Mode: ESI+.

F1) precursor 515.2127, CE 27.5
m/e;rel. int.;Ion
69.0343;15;C4H5O+
85.0290;22;C4H5O2+
87.0082;8;C3H3O3+
97.0289;8;C5H5O2+
105.0186;8;C3H5O4+
121.0651;9;C8H9O+
127.0394;14;C6H7O3+
137.0597;11;C8H9O2+
151.0757;29;C9H11O2+
175.0757;19;C11H11O2+
177.0911;9;C11H13O2+
191.1069;100;C12H15O2+
231.1380;28;C15H19O2+
249.1486;18;C15H21O3+
Which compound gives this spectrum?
C24H35O12+; most likely C24H34O12 as [M+H]+. No structure assigned.

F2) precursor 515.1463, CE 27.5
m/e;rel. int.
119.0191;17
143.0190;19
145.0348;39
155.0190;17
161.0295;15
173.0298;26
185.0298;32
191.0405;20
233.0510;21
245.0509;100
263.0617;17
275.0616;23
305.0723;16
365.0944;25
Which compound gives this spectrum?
Precursor loses C12H20O10 to 191.0405. Candidate ion formulas, none certain: C23H28N2NaO8S+ (96% of fragment height).

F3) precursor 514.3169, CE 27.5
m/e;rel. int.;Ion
71.0499;47;C4H7O+
107.0860;17;C8H11+
125.0968;14;C8H13O+
127.1121;53;C8H15O+
135.0806;20;C9H11O+
137.0601;24;C8H9O2+
151.0754;27;C9H11O2+
161.0599;40;C10H9O2+
163.0755;75;C10H11O2+
175.0755;100;C11H11O2+
177.0915;32;C11H13O2+
229.1229;30;C15H17O2+
231.1382;29;C15H19O2+
247.1328;97;C15H19O3+
Which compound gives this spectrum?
C30H44NO6+; most likely C30H40O6 as [M+NH4]+. No structure assigned.

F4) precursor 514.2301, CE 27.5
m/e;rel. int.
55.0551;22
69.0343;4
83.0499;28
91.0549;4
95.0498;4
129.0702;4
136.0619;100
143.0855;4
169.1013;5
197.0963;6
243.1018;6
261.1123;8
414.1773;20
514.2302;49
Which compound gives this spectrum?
Fragments with one fitting formula: 169.1013 C13H13+, 136.0619 C5H6N5+, 83.0499 C5H7O+. Candidate ion formulas, none certain: C25H32N5O7+ (88% of fragment height).

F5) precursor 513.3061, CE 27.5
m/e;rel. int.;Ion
67.0551;42;C5H7+
79.0549;47;C6H7+
81.0707;40;C6H9+
91.0549;49;C7H7+
93.0705;69;C7H9+
105.0703;56;C8H9+
107.0859;52;C8H11+
119.0857;46;C9H11+
135.1167;36;C10H15+
175.0757;46;C11H11O2+
247.1326;64;C15H19O3+
259.2061;60;C18H27O+
351.2531;100;C21H35O4+
495.2733;36;
What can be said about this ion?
Tentative composition C27H45O9+.

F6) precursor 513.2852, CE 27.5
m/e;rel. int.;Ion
107.0861;8;C8H11+
131.0004;9;
135.0803;10;C9H11O+
143.0001;8;
159.0811;7;C11H11O+
173.1328;21;C13H17+
174.9902;11;
175.0758;7;C11H11O2+
185.0110;8;
189.0056;18;
285.0635;43;
477.2648;13;C30H37O5+ (2 H2O lost)
495.2759;16;C30H39O6+ (H2O lost)
513.2855;100;precursor
What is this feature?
Tentative composition C30H41O7+.

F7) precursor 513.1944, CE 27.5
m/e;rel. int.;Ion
55.0550;2;C4H7+
83.0498;2;C5H7O+
85.0290;1;C4H5O2+
136.0618;8;
249.1101;11;C12H18NaO4+
319.1516;2;C16H24NaO5+
335.1465;10;C16H24NaO6+
363.1416;4;C17H24NaO7+
381.1518;12;
421.1824;1;
451.1923;2;
467.1876;5;
495.1850;11;C22H32NaO11+ (H2O lost)
513.1944;100;precursor
Best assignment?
C22H34NaO12+; most likely C22H34O12 as [M+Na]+. No structure assigned.

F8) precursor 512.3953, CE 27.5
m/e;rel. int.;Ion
62.0609;100;C2H8NO+
67.0551;10;C5H7+
69.0706;3;
81.0706;5;C6H9+
86.0971;3;
95.0498;8;C6H7O+
95.0862;5;C7H11+
97.1016;4;
104.1075;8;C5H14NO+
139.0390;12;C7H7O3+
184.0735;5;
295.2993;3;
415.3214;3;
433.3318;16;C27H45O4+ (C2H9NO2 lost)
Identity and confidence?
Tentative composition C29H54NO6+.

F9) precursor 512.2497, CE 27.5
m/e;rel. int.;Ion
55.0551;64;C4H7+
69.0344;35;C4H5O+
83.0499;76;C5H7O+
84.0451;22;
88.0399;17;
91.0548;14;C7H7+
116.0710;22;
130.0863;18;
134.0818;14;
261.1126;30;C15H17O4+
295.1417;26;C15H21NO5+•
394.1863;36;C20H28NO7+
412.1972;85;C20H30NO8+
512.2500;100;precursor
What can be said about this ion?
Tentative composition C25H38NO10+.

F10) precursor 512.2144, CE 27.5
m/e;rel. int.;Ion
55.0551;21;C4H7+
83.0499;25;C5H7O+
136.0620;100;C5H6N5+
167.0857;7;C13H11+
185.0963;5;C13H13O+
195.0807;5;C14H11O+
213.0909;6;C14H13O2+
231.1018;5;C14H15O3+
241.0861;9;C15H13O3+
259.0969;9;C15H15O4+
394.1512;5;C20H20N5O4+
412.1618;8;C20H22N5O5+
494.2034;5;C25H28N5O6+ (H2O lost)
512.2153;12;precursor
Which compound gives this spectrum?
Tentative composition C25H30N5O7+.

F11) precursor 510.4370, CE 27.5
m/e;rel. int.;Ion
57.0708;37;C4H9+
69.0708;6;C5H9+
71.0863;34;C5H11+
73.0657;4;C4H9O+
83.0862;5;C6H11+
85.1019;14;C6H13+
89.0604;100;
95.0863;5;C7H11+
97.1018;6;C7H13+
133.0863;51;
177.1124;20;
283.1756;16;C12H27O7+
299.2942;4;
493.4091;10;
Which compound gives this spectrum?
[M+NH4]+ of C27H56O7; a weak lead is CCCCCCCCCCCCCCCOCCOCCOCCOCCOCCOCCO or something close to it. Likely class: Organooxygen compounds.
Possible structures for C27H56O7 [M+NH4]+ (probability): CCCCCCCCCCCCCCCOCCOCCOCCOCCOCCOCCO (0.64); none of these (0.36)

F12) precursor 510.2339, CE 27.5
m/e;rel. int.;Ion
55.0552;37;C4H7+
68.0503;61;C4H6N+
83.0499;50;C5H7O+
84.0451;79;C4H6NO+
85.0291;12;C4H5O2+
96.0450;17;C5H6NO+
114.0554;100;C5H8NO2+
142.0501;35;C6H8NO3+
160.0606;66;C6H10NO4+
169.0863;14;C9H13O3+
227.1281;19;C12H19O4+
348.0800;31;
464.2288;21;C24H34NO8+ (CH2O2 lost)
510.2334;43;precursor
Identity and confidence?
Tentative composition C25H36NO10+.

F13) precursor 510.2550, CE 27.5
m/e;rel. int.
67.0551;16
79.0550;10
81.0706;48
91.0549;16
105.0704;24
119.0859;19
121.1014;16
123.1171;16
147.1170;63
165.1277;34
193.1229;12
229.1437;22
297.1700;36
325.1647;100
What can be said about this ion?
Fragments with one fitting formula: 165.1277 C11H17O+, 147.1170 C11H15+, 123.1171 C9H15+, 121.1014 C9H13+, 119.0859 C9H11+, 105.0704 C8H9+, 91.0549 C7H7+, 81.0706 C6H9+.

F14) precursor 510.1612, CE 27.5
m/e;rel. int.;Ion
69.0342;19;C4H5O+
81.0342;18;C5H5O+
85.0292;42;C4H5O2+
87.0083;16;C3H3O3+
91.0549;100;C7H7+
97.0290;32;C5H5O2+
107.0496;42;C7H7O+
109.0290;16;C6H5O2+
127.0392;28;C6H7O3+
145.0502;18;C6H9O4+
150.0914;16;C9H12NO+
282.0671;19;
283.0629;67;
301.0735;21;
What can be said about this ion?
C23H28NO12+; most likely C23H24O12 as [M+NH4]+. No structure assigned.

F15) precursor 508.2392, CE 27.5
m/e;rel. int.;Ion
93.0705;27;C7H9+
105.0703;43;C8H9+
107.0860;26;C8H11+
121.0650;38;C8H9O+
121.1015;25;C9H13+
135.0807;22;C9H11O+
145.1013;54;C11H13+
149.0963;26;C10H13O+
163.1119;76;C11H15O+
191.1067;100;C12H15O2+
209.1174;25;C12H17O3+
227.1278;31;C12H19O4+
323.1491;57;
341.1595;35;C17H25O7+
What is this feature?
C22H38NO12+; most likely C22H34O12 as [M+NH4]+. No structure assigned.

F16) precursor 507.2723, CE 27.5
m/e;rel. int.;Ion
55.0552;16;C4H7+
67.0551;40;C5H7+
79.0550;23;C6H7+
81.0706;40;C6H9+
91.0550;13;C7H7+
93.0706;39;C7H9+
95.0861;31;C7H11+
98.9848;58;H4O4P+
105.0706;13;C8H9+
107.0861;17;C8H11+
109.1018;14;C8H13+
121.1016;14;C9H13+
155.0105;16;C3H8O5P+
335.2581;100;C21H35O3+
Annotation?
Likely the lipid LPG 18:3 (C24H43O9P, [M+H]+).

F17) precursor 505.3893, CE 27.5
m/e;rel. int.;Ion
55.0552;29;C4H7+
57.0708;22;C4H9+
67.0551;34;C5H7+
69.0707;35;C5H9+
71.0864;15;C5H11+
79.0550;21;C6H7+
81.0343;25;C5H5O+
81.0706;46;C6H9+
83.0863;37;C6H11+
91.0548;18;C7H7+
93.0705;27;C7H9+
95.0861;23;C7H11+
97.1018;18;C7H13+
505.3892;100;precursor
Annotation?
Tentative composition C31H53O5+.

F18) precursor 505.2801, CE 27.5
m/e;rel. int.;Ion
55.0552;87;C4H7+
57.0708;42;C4H9+
79.0550;50;C6H7+
83.0498;73;C5H7O+
91.0548;41;C7H7+
105.0704;71;C8H9+
154.0778;47;C12H10+•
169.1014;100;C13H13+
195.0034;46;
197.0964;92;C14H13O+
215.1068;73;C14H15O2+
225.0911;61;C15H13O2+
243.1019;97;C15H15O3+
261.1127;50;C15H17O4+
Identity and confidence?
Tentative composition C28H41O8+.

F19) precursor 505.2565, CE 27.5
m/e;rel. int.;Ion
67.0551;24;C5H7+
79.0549;23;C6H7+
81.0706;24;C6H9+
91.0548;33;C7H7+
93.0706;30;C7H9+
95.0862;20;C7H11+
98.9847;81;H4O4P+
105.0704;35;C8H9+
119.0859;28;C9H11+
133.1013;23;C10H13+
161.1326;22;C12H17+
241.1953;43;C18H25+
259.2058;29;C18H27O+
333.2425;100;C21H33O3+
Identity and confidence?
Likely the lipid LPG 18:4 (C24H41O9P, [M+H]+).

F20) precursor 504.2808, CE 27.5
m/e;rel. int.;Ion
55.0551;3;
69.0344;4;
71.0864;5;C5H11+
85.0292;4;C4H5O2+
86.0607;6;C4H8NO+
101.0603;4;C5H9O2+
111.0448;3;
116.1074;15;C6H14NO+
129.0551;3;
196.1697;6;C12H22NO+
214.1803;100;C12H24NO2+
244.1545;6;C12H22NO4+
342.2274;8;C18H32NO5+
376.2339;13;C18H34NO7+
Which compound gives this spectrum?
Tentative composition C24H42NO10+.

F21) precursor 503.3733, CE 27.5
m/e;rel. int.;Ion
55.0552;45;C4H7+
57.0708;15;C4H9+
67.0551;14;C5H7+
69.0707;45;C5H9+
79.0550;14;C6H7+
81.0343;100;C5H5O+
81.0706;15;C6H9+
83.0862;55;C6H11+
91.0549;23;C7H7+
95.0497;27;C6H7O+
97.1018;34;C7H13+
105.0704;14;C8H9+
193.1226;36;C12H17O2+
503.3738;74;precursor
What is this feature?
Tentative composition C31H51O5+.

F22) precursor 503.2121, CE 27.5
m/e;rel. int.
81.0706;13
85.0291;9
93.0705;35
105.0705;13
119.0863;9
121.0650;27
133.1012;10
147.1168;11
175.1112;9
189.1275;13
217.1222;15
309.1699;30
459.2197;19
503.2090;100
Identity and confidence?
Fragments with one fitting formula: 147.1168 C11H15+, 133.1012 C10H13+, 121.0650 C8H9O+, 119.0863 C9H11+, 105.0705 C8H9+, 93.0705 C7H9+, 85.0291 C4H5O2+, 81.0706 C6H9+.

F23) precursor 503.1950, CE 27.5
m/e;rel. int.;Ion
55.0552;94;C4H7+
61.0115;27;C2H5S+
69.0344;36;C4H5O+
83.0499;100;C5H7O+
89.0063;33;C3H5OS+
91.0549;33;C7H7+
93.0704;29;C7H9+
105.0704;34;C8H9+
119.0859;37;C9H11+
145.1013;27;C11H13+
217.1225;30;C14H17O2+
339.1264;32;C17H23O5S+
385.1320;41;C18H25O7S+
403.1422;34;C18H27O8S+
What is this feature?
Tentative composition C23H35O10S+.

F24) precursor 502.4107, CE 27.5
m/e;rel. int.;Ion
55.0551;16;C4H7+
57.0708;31;C4H9+
67.0551;71;C5H7+
71.0863;24;C5H11+
81.0706;18;C6H9+
83.0863;18;C6H11+
85.1019;14;C6H13+
95.0861;17;C7H11+
109.1016;57;C8H13+
173.1176;17;C9H17O3+
229.1435;45;C12H21O4+
299.0619;17;
313.2738;53;C19H37O3+
467.3737;100;C28H51O5+ (H2O + NH3 lost)
What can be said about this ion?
Tentative composition C28H56NO6+.

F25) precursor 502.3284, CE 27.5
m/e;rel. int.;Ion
55.0551;5;C4H7+
56.0504;4;C3H6N+
67.0551;12;C5H7+
71.0738;22;
79.0550;3;C6H7+
81.0706;10;C6H9+
86.0971;82;C5H12N+
95.0861;8;C7H11+
98.9847;10;H4O4P+
125.0001;23;C2H6O4P+
163.0156;21;C5H8O4P+
184.0735;8;C5H15NO4P+
443.2562;7;C23H40O6P+ (C3H9N lost)
502.3292;100;precursor
Annotation?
C26H49NO6P+; most likely C26H48NO6P as [M+H]+. No structure assigned. Likely class: Glycerophospholipids.

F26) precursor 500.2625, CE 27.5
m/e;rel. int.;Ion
60.0817;17;C3H10N+
71.0739;6;
81.0340;4;
83.0499;2;
86.0971;50;C5H12N+
98.9847;4;H4O4P+
104.1075;100;C5H14NO+
105.0702;2;
125.0001;28;C2H6O4P+
163.0391;7;C9H7O3+
164.0424;4;
184.0735;90;C5H15NO4P+
432.2145;7;C20H35NO7P+ (CH8O3 lost)
450.2256;41;C20H37NO8P+ (CH6O2 lost)
Which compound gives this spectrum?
Tentatively the lipid LPC 13:1;O3 (C21H42NO10P, [M+H]+).

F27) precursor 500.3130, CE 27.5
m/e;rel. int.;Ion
55.0551;5;C4H7+
67.0551;9;C5H7+
71.0738;25;
79.0550;8;C6H7+
81.0706;7;C6H9+
86.0971;94;C5H12N+
93.0705;9;C7H9+
95.0862;5;C7H11+
98.9847;11;H4O4P+
125.0001;27;C2H6O4P+
163.0156;22;C5H8O4P+
184.0735;9;C5H15NO4P+
441.2407;9;C23H38O6P+ (C3H9N lost)
500.3138;100;precursor
What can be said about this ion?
Tentatively the lipid LPC 18:3 (C26H48NO7P, [M+H-H2O]+).

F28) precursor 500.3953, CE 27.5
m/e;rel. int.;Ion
55.0552;20;C4H7+
57.0345;7;C3H5O+
57.0708;11;C4H9+
67.0551;81;C5H7+
69.0708;23;C5H9+
71.0864;8;C5H11+
81.0707;14;C6H9+
83.0863;23;C6H11+
97.1019;14;C7H13+
109.1016;68;C8H13+
173.1175;19;C9H17O3+
229.1436;51;C12H21O4+
311.2586;32;C19H35O3+
465.3580;100;C28H49O5+ (H2O + NH3 lost)
Identity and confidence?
C28H54NO6+; most likely C28H50O6 as [M+NH4]+. No structure assigned. Likely class: Glycerolipids.

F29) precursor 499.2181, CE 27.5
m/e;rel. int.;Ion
69.0344;7;C4H5O+
71.0500;27;C4H7O+
85.0291;12;C4H5O2+
87.0082;5;C3H3O3+
97.0291;6;C5H5O2+
109.0286;5;C6H5O2+
127.0392;6;C6H7O3+
127.1121;100;C8H15O+
151.0764;7;C9H11O2+
163.0389;7;C9H7O3+
177.0915;7;C11H13O2+
233.1540;7;C15H21O2+
251.1643;16;C15H23O3+
317.1746;8;
What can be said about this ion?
C24H35O11+; most likely C24H34O11 as [M+H]+. No structure assigned.

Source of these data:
Species named by the depositors: Helianthus annuus
Acquired on: Q Exactive
Study: Reference metabolome of Helianthus annuus, several tissues, redundant spectra removed
